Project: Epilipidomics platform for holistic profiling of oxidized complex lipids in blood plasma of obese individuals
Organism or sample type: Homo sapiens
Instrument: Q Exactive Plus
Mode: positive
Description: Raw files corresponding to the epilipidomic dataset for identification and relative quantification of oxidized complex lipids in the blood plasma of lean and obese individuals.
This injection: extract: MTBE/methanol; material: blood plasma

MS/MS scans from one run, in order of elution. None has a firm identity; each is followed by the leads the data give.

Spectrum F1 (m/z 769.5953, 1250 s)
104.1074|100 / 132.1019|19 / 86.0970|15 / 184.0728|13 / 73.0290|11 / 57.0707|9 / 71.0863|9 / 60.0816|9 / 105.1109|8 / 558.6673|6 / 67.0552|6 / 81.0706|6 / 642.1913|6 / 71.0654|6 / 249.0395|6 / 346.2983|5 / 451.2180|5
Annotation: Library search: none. Formula: undetermined. Low-mass fragments fit 104.1074 C5H14NO+, 86.0970 C5H12N+, 81.0706 C6H9+, 73.0290 C3H5O2+.

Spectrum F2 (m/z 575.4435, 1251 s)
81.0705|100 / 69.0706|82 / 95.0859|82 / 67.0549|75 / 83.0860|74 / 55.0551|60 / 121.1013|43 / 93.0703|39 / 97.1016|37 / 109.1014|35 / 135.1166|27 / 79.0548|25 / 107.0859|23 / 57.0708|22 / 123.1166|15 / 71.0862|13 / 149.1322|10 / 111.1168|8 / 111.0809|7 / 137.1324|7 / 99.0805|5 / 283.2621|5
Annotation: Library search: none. Candidate ion formulas, none certain: C32H64O6P+, score 0.48. Low-mass fragments fit 111.0809 C7H11O+, 109.1014 C8H13+, 107.0859 C8H11+, 97.1016 C7H13+, 95.0859 C7H11+, 93.0703 C7H9+, 83.0860 C6H11+, 81.0705 C6H9+, 79.0548 C6H7+, 71.0862 C5H11+, 69.0706 C5H9+, 67.0549 C5H7+.

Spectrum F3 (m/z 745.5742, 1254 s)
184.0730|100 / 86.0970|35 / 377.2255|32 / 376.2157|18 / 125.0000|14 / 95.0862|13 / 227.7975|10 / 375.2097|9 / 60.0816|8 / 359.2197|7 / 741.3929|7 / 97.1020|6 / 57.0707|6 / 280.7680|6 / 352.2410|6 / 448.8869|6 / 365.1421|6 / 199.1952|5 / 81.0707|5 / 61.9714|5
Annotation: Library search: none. Formula: undetermined. Low-mass fragments fit 97.1020 C7H13+, 95.0862 C7H11+, 86.0970 C5H12N+.

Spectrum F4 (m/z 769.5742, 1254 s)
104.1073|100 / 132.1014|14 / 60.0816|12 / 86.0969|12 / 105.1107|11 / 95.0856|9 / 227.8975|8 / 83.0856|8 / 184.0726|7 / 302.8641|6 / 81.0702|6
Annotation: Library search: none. Formula: undetermined. Low-mass fragments fit 104.1073 C5H14NO+, 95.0856 C7H11+, 86.0969 C5H12N+, 83.0856 C6H11+, 81.0702 C6H9+.

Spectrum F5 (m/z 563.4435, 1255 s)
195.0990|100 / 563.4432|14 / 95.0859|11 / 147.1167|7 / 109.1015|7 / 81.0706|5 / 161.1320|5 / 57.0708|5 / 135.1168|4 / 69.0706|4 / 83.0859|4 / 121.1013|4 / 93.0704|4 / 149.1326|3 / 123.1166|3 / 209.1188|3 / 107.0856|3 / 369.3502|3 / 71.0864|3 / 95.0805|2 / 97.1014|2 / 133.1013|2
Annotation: Ion formula probably C36H60NaO3+. Likely class: Steroids and steroid derivatives. Confidence 0.61.
Assigned peaks: 563.4432 C36H60NaO3+ (precursor); 195.0990 C9H16NaO3+; 147.1167 C11H15+; 109.1015 C8H13+; 95.0859 C7H11+; 81.0706 C6H9+; 57.0708 C4H9+
Candidates for C36H60O3 [M+Na]+, with the chance of each: CC(C)CCCC(C)C1CCC2C3CC=C4CC(OC(=O)CCCCCCCC=O)CCC4(C)C3CCC12C 0.34; CC(=O)CCCCCCC(=O)OC1CCC2(C)C(=CCC3C2CCC2(C)C(C(C)CCCC(C)C)CCC32)C1 0.07; none of these 0.59

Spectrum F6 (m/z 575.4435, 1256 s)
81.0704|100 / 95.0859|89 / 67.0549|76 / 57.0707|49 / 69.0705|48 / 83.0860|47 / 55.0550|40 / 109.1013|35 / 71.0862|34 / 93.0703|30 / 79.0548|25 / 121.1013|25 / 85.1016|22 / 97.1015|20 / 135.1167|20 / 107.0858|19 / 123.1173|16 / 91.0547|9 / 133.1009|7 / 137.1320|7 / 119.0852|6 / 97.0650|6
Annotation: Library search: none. Candidate ion formulas, none certain: C32H64O6P+, score 0.39. Low-mass fragments fit 123.1173 C9H15+, 109.1013 C8H13+, 107.0858 C8H11+, 97.1015 C7H13+, 97.0650 C6H9O+, 95.0859 C7H11+, 93.0703 C7H9+, 91.0547 C7H7+, 85.1016 C6H13+, 83.0860 C6H11+, 81.0704 C6H9+, 79.0548 C6H7+, 71.0862 C5H11+, 69.0705 C5H9+, 67.0549 C5H7+.

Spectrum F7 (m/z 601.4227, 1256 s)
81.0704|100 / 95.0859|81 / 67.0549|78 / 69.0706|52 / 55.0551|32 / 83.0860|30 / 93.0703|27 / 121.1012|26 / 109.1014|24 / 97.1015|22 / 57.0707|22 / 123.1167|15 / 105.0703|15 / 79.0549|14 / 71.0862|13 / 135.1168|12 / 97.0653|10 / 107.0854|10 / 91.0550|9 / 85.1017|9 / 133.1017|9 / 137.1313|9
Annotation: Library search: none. Formula: undetermined. Low-mass fragments fit 133.1017 C10H13+, 109.1014 C8H13+, 105.0703 C8H9+, 97.1015 C7H13+, 97.0653 C6H9O+, 95.0859 C7H11+, 93.0703 C7H9+, 91.0550 C7H7+, 85.1017 C6H13+, 83.0860 C6H11+, 81.0704 C6H9+, 79.0549 C6H7+, 71.0862 C5H11+, 69.0706 C5H9+, 67.0549 C5H7+.

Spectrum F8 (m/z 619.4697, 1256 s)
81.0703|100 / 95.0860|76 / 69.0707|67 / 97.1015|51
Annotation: A weak lead: PA O-31:1, C34H67O7P, [M+H]+. This scan alone may not settle the call. Confidence 0.69.
Assigned peaks: 97.1015 C7H13+; 95.0860 C7H11+; 81.0703 C6H9+; 69.0707 C5H9+

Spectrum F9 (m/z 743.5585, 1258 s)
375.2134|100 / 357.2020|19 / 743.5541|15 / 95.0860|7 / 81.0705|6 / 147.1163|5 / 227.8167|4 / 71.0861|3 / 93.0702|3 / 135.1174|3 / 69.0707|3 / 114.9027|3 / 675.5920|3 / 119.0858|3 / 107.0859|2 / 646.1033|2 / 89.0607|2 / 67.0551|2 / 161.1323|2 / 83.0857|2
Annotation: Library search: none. Formula: undetermined. Low-mass fragments fit 95.0860 C7H11+, 81.0705 C6H9+.

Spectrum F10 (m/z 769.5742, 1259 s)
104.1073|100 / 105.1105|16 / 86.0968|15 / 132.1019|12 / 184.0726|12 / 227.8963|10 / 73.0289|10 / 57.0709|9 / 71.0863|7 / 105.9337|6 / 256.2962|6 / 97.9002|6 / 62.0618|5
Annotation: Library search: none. Formula: undetermined. Low-mass fragments fit 104.1073 C5H14NO+, 86.0968 C5H12N+, 73.0289 C3H5O2+.

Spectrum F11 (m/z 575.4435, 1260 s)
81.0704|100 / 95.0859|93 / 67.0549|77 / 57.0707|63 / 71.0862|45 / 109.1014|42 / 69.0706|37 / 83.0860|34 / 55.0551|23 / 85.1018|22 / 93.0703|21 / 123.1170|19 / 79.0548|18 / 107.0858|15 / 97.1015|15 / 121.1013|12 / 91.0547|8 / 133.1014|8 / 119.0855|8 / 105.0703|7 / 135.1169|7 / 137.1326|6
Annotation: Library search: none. Candidate ion formulas, none certain: C32H64O6P+, score 0.49. Low-mass fragments fit 137.1326 C10H17+, 133.1014 C10H13+, 123.1170 C9H15+, 109.1014 C8H13+, 107.0858 C8H11+, 105.0703 C8H9+, 97.1015 C7H13+, 95.0859 C7H11+, 93.0703 C7H9+, 91.0547 C7H7+, 85.1018 C6H13+, 83.0860 C6H11+, 81.0704 C6H9+, 79.0548 C6H7+, 71.0862 C5H11+, 69.0706 C5H9+, 67.0549 C5H7+.

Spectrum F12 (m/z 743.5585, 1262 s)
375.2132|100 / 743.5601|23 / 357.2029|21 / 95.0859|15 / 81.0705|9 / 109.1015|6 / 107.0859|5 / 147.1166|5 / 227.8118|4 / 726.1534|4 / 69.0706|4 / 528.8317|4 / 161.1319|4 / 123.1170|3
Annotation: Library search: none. Formula: undetermined. Low-mass fragments fit 109.1015 C8H13+, 107.0859 C8H11+, 95.0859 C7H11+, 81.0705 C6H9+.

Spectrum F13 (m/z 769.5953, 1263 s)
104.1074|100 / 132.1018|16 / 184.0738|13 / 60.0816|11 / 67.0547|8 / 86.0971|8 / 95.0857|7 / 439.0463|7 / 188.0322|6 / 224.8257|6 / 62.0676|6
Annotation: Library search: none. Formula: undetermined. Low-mass fragments fit 104.1074 C5H14NO+, 95.0857 C7H11+, 86.0971 C5H12N+, 67.0547 C5H7+.

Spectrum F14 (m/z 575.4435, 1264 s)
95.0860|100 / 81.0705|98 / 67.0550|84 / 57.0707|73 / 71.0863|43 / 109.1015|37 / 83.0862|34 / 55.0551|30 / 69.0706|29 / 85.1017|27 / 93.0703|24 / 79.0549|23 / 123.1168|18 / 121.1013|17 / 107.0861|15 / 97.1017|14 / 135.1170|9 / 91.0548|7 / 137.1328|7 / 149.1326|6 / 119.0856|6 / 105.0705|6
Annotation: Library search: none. Candidate ion formulas, none certain: C32H64O6P+, score 0.39. Low-mass fragments fit 149.1326 C11H17+, 137.1328 C10H17+, 135.1170 C10H15+, 119.0856 C9H11+, 109.1015 C8H13+, 107.0861 C8H11+, 105.0705 C8H9+, 97.1017 C7H13+, 95.0860 C7H11+, 93.0703 C7H9+, 91.0548 C7H7+, 85.1017 C6H13+, 83.0862 C6H11+, 81.0705 C6H9+, 79.0549 C6H7+, 71.0863 C5H11+, 67.0550 C5H7+.

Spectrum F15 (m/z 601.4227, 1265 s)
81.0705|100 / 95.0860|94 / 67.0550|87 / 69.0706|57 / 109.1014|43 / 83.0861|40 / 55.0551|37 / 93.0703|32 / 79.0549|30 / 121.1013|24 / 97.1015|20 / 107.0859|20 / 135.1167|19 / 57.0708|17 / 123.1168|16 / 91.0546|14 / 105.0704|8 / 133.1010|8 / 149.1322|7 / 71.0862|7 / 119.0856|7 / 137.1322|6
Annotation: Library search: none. Candidate ion formulas, none certain: C33H62O7P+, score 0.47. Low-mass fragments fit 119.0856 C9H11+, 109.1014 C8H13+, 107.0859 C8H11+, 105.0704 C8H9+, 97.1015 C7H13+, 95.0860 C7H11+, 93.0703 C7H9+, 91.0546 C7H7+, 83.0861 C6H11+, 81.0705 C6H9+, 79.0549 C6H7+, 71.0862 C5H11+, 69.0706 C5H9+, 67.0550 C5H7+.
